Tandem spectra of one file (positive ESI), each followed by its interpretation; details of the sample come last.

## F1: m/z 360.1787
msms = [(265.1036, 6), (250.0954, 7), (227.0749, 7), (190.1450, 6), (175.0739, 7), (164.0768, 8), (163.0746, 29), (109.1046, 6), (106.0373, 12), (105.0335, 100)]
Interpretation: Tentative composition C20H26NO5+. Eluted at 4.5 min.
Fragment ions: 105.0335: C7H5O+; 163.0746: C10H11O2+ loss of C10H15NO3; 175.0739: C11H11O2+ loss of C9H15NO3

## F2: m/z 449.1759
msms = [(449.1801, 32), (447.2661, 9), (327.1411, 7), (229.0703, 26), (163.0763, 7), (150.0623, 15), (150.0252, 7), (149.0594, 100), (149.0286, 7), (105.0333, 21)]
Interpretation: Tentative composition C21H30NaO9+. This scan alone may not settle the call. Eluted at 5.4 min.
Fragment ions: 105.0333: C7H5O+; 149.0594: C9H9O2+; 229.0703: C10H13O6+; 327.1411: C14H24NaO7+ loss of C7H6O2; 449.1801: C21H30NaO9+ precursor

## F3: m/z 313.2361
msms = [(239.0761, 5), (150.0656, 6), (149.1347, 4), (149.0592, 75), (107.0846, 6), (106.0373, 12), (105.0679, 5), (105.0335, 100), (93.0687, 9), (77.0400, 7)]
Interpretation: Tentative composition C18H33O4+. Eluted at 5.0 min.
Fragment ions: 93.0687: C7H9+; 105.0335: C7H5O+; 107.0846: C8H11+; 149.0592: C9H9O2+ loss of C9H24O2

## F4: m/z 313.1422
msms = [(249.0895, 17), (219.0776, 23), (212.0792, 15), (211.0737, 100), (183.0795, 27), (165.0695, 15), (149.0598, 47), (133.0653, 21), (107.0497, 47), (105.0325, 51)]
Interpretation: Likely formula C19H20O4 ([M+H]+, ion C19H21O4+). Eluted at 4.6 min.
Fragment ions: 105.0325: C7H5O+; 107.0497: C7H7O+; 133.0653: C9H9O+ loss of C10H12O3; 149.0598: C9H9O2+ loss of C10H12O2; 165.0695: C13H9+ loss of C6H12O4; 183.0795: C13H11O+ loss of C6H10O3; 211.0737: C14H11O2+ loss of C5H10O2; 249.0895: C17H13O2+ loss of C2H8O2

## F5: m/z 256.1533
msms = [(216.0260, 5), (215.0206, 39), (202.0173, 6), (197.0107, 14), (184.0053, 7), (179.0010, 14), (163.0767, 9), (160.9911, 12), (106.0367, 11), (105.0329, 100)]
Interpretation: Likely formula C13H18O4 ([M+NH4]+, ion C13H22NO4+). Likely class: Benzene and substituted derivatives. Eluted at 4.9 min.
Fragment ions: 105.0329: C7H5O+ loss of C6H17NO3

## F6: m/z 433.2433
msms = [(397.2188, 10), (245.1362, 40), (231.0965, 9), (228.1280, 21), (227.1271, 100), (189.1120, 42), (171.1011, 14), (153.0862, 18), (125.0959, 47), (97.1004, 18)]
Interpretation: Tentative composition C21H37O9+. Eluted at 5.2 min.
Fragment ions: 97.1004: C7H13+; 125.0959: C8H13O+; 171.1011: C9H15O3+; 189.1120: C9H17O4+; 227.1271: C12H19O4+

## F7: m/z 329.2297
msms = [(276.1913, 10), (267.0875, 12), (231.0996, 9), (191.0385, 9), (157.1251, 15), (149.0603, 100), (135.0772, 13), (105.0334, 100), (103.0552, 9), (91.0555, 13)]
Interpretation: Tentative composition C18H33O5+. This scan alone may not settle the call. Eluted at 5.3 min.

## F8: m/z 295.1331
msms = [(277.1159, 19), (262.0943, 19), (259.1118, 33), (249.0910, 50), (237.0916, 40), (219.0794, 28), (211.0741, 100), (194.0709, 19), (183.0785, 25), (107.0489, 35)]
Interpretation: Neutral losses: 2 H2O to 259.1118, C2H6O to 249.0910. Fragments with one fitting formula: 107.0489 C7H7O+. No formula scored well. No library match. Eluted at 4.6 min.

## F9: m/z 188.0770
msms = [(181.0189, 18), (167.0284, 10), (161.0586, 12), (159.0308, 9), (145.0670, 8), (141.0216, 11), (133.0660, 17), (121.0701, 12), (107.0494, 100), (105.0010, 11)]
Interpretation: No formula scored well. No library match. Eluted at 5.3 min.

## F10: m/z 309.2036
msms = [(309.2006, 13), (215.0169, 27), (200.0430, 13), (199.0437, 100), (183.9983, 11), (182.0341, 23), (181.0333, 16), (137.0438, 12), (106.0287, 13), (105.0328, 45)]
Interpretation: No formula scored well. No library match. Eluted at 4.8 min.

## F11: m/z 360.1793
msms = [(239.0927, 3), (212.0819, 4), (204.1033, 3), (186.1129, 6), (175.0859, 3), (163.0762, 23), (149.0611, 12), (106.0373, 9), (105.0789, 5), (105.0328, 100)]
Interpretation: Tentative composition C20H26NO5+. Eluted at 5.4 min.
Fragment ions: 105.0328: C7H5O+; 186.1129: C9H16NO3+ loss of C11H10O2

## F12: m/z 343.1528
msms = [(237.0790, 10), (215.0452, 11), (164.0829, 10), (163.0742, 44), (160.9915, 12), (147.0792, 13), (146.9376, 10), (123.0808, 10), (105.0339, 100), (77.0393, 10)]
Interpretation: [M+H]+ of C20H22O5; a weak lead is Di(propylene glycol) dibenzoate, CC(COCC(C)OC(=O)c1ccccc1)OC(=O)c1ccccc1 or something close to it. Eluted at 4.8 min.
Chance of each structure for C20H22O5 [M+H]+: Di(propylene glycol) dibenzoate, CC(COCC(C)OC(=O)c1ccccc1)OC(=O)c1ccccc1, p=0.43; 3-(2-benzoyloxypropoxy)propyl benzoate, CC(COCCCOC(=O)c1ccccc1)OC(=O)c1ccccc1, p=0.11; 2-(2-benzoyloxypropoxy)propyl benzoate, CC(COC(=O)c1ccccc1)OCC(C)OC(=O)c1ccccc1, p=0.11; none of these, p=0.35
Fragment ions: 77.0393: C6H5+; 105.0339: C7H5O+; 123.0808: C8H11O+; 147.0792: C10H11O+ loss of C10H12O4; 163.0742: C10H11O2+ loss of C10H12O3

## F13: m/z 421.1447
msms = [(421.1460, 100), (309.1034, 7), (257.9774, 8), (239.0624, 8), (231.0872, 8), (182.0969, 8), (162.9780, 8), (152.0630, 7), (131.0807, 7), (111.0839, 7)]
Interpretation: Tentative composition C19H26NaO9+. This scan alone may not settle the call. Eluted at 4.8 min.

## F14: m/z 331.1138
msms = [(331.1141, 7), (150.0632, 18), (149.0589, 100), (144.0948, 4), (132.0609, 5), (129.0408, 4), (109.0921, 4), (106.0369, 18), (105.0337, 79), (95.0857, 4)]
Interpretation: Tentative composition C16H20NaO6+. This scan alone may not settle the call. Eluted at 5.1 min.
Fragment ions: 95.0857: C7H11+; 105.0337: C7H5O+; 149.0589: C9H9O2+ loss of C7H11NaO4; 331.1141: C16H20NaO6+ precursor

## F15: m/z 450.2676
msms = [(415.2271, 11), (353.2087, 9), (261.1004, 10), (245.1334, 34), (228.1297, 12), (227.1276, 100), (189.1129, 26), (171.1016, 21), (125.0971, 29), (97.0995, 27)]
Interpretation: Tentative composition C21H40NO9+. Eluted at 5.2 min.

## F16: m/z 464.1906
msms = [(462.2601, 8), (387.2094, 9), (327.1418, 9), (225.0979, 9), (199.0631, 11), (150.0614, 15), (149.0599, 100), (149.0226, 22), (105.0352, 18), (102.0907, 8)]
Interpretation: Tentative composition C23H30NO9+. Eluted at 5.5 min.
Fragment ions: 102.0907: C5H12NO+; 149.0226: C8H5O3+; 149.0599: C9H9O2+; 199.0631: C12H9NO2+•; 327.1418: C16H23O7+ loss of C7H7NO2

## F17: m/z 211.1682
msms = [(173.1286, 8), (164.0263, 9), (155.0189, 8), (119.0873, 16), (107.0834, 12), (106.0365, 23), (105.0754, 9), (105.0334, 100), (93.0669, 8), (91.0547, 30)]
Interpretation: Tentative composition C13H23O2+. Eluted at 4.7 min.

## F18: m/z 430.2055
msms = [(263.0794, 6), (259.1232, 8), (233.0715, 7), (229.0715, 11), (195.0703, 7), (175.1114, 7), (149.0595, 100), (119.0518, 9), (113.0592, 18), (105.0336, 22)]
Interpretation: Likely formula C20H28O9 ([M+NH4]+, ion C20H32NO9+). Likely class: Benzene and substituted derivatives. This scan alone may not settle the call. Eluted at 5.1 min.
Fragment ions: 105.0336: C7H5O+; 113.0592: C6H9O2+; 149.0595: C9H9O2+; 175.1114: C12H15O+; 229.0715: C13H11NO3+•

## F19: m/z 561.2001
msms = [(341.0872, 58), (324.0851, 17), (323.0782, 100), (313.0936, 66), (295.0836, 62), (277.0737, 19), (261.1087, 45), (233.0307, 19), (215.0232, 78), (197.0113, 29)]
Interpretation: Tentative composition C29H29F4N2O5+. This scan alone may not settle the call. Eluted at 4.9 min.
Chance of each structure for C29H28F4N2O5 [M+H]+: COCCCOC(=O)Cc1ccc(C)cc1OCc1cc(-c2ccnc(CN)c2F)c2occ(C(F)(F)F)c2c1, p=0.19; none of these, p=0.81
Fragment ions: 197.0113: C8H4FNO4+•; 233.0307: C12H4F3N2+; 324.0851: C13H14F4NO4+

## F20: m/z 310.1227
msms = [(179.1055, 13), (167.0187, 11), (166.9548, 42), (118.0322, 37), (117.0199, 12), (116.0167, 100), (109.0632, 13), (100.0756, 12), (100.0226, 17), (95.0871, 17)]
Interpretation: Fragments with one fitting formula: 100.0756 C5H10NO+. No formula scored well. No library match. Eluted at 5.3 min.

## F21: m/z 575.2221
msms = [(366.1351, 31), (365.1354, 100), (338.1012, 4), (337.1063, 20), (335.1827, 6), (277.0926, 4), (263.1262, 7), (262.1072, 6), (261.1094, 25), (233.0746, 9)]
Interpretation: Likely formula C31H36O9 ([M+Na]+, ion C31H36NaO9+). Eluted at 4.6 min.
Fragment ions: 261.1094: C13H18NaO4+; 263.1262: C15H19O4+; 337.1063: C20H17O5+

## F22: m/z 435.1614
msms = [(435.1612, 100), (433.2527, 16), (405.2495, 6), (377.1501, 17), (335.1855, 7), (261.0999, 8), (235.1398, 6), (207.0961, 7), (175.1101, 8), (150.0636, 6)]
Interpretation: Tentative composition C20H28NaO9+. This scan alone may not settle the call. Eluted at 5.1 min.

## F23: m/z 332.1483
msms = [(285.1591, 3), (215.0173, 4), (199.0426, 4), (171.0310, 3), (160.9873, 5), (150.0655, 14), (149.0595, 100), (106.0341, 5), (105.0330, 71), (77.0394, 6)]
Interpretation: Best structure, with high confidence: Diethylene glycol dibenzoate, O=C(OCCOCCOC(=O)c1ccccc1)c1ccccc1 (C18H18O5, [M+NH4]+). Likely class: Benzene and substituted derivatives. This scan alone may not settle the call. Eluted at 4.8 min.
Chance of each structure for C18H18O5 [M+NH4]+: Diethylene glycol dibenzoate, O=C(OCCOCCOC(=O)c1ccccc1)c1ccccc1, p=0.91; none of these, p=0.09
Fragment ions: 105.0330: C7H5O+ benzoyl; 149.0595: C9H9O2+ (piece *CCOC(=O)c1ccccc1)

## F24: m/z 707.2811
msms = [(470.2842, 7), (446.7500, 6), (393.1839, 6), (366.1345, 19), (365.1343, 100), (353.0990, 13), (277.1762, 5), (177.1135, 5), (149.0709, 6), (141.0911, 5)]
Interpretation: Tentative composition C40H44NaO10+. Eluted at 5.5 min.
Fragment ions: 141.0911: C8H13O2+; 277.1762: C15H26NaO3+; 353.0990: C18H18NaO6+; 365.1343: C20H22NaO5+; 393.1839: C28H25O2+

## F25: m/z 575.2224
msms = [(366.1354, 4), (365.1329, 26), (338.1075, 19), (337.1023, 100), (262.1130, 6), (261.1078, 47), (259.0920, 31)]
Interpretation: Tentative composition C31H36NaO9+. Eluted at 5.1 min.
Fragment ions: 259.0920: C13H16NaO4+; 261.1078: C13H18NaO4+; 337.1023: C18H18NaO5+; 365.1329: C20H22NaO5+

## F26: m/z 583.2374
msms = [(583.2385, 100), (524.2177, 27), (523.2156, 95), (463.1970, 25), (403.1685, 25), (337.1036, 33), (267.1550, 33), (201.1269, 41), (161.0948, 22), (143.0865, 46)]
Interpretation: Neutral losses: C2H4O2 to 523.2156. No formula scored well. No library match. Eluted at 5.3 min.

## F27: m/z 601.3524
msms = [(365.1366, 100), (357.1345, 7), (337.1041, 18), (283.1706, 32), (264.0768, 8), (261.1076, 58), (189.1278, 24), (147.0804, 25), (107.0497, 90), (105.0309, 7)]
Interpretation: Tentative composition C38H49O6+. Eluted at 5.3 min.
Fragment ions: 107.0497: C7H7O+; 147.0804: C10H11O+; 189.1278: C13H17O+; 365.1366: C22H21O5+

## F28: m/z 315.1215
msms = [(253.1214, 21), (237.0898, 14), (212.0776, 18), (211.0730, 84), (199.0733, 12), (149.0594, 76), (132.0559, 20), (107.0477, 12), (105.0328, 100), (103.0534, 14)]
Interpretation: [M+H]+ of C18H18O5; a weak lead is Diethylene glycol dibenzoate, O=C(OCCOCCOC(=O)c1ccccc1)c1ccccc1 or something close to it. Eluted at 4.7 min.
Chance of each structure for C18H18O5 [M+H]+: Diethylene glycol dibenzoate, O=C(OCCOCCOC(=O)c1ccccc1)c1ccccc1, p=0.43; 2-[2-(2-benzoyloxyethoxy)ethyl]benzoic acid, O=C(OCCOCCc1ccccc1C(=O)O)c1ccccc1, p=0.12; none of these, p=0.45
Fragment ions: 103.0534: C8H7+; 105.0328: C7H5O+; 132.0559: C9H8O+•; 149.0594: C9H9O2+ loss of C9H10O3; 237.0898: C16H13O2+ loss of C2H6O3; 253.1214: C17H17O2+ loss of CH2O3

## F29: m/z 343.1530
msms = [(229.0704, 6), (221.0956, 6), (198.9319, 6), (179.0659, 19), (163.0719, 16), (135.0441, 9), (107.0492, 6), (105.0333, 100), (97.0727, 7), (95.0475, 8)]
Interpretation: Likely formula C20H22O5 ([M+H]+, ion C20H23O5+). Eluted at 5.3 min.
Chance of each structure for C20H22O5 [M+H]+: 2-(2-benzoyloxypropoxy)propyl benzoate, CC(COC(=O)c1ccccc1)OCC(C)OC(=O)c1ccccc1, p=0.20; Di(propylene glycol) dibenzoate, CC(COCC(C)OC(=O)c1ccccc1)OC(=O)c1ccccc1, p=0.10; none of these, p=0.70
Fragment ions: 105.0333: C7H5O+; 107.0492: C7H7O+; 135.0441: C8H7O2+; 221.0956: C16H13O+ loss of C4H10O4

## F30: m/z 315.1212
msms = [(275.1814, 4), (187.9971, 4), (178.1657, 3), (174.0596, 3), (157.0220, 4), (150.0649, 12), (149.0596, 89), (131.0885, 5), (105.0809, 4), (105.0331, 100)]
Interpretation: Likely Diethylene glycol dibenzoate, O=C(OCCOCCOC(=O)c1ccccc1)c1ccccc1 or a close isomer (C18H18O5, [M+H]+). Likely class: Benzene and substituted derivatives. Eluted at 5.4 min.
Chance of each structure for C18H18O5 [M+H]+: Diethylene glycol dibenzoate, O=C(OCCOCCOC(=O)c1ccccc1)c1ccccc1, p=0.47; none of these, p=0.53
Fragment ions: 105.0331: C7H5O+; 149.0596: C9H9O2+ loss of C9H10O3

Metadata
Sample origin: Homo sapiens
Acquired on: maXis
Study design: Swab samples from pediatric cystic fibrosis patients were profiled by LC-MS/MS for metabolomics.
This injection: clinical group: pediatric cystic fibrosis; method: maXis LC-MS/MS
Data set: Pediatric CF samples
Keywords: Cystic fibrosis, pediatric
MassIVE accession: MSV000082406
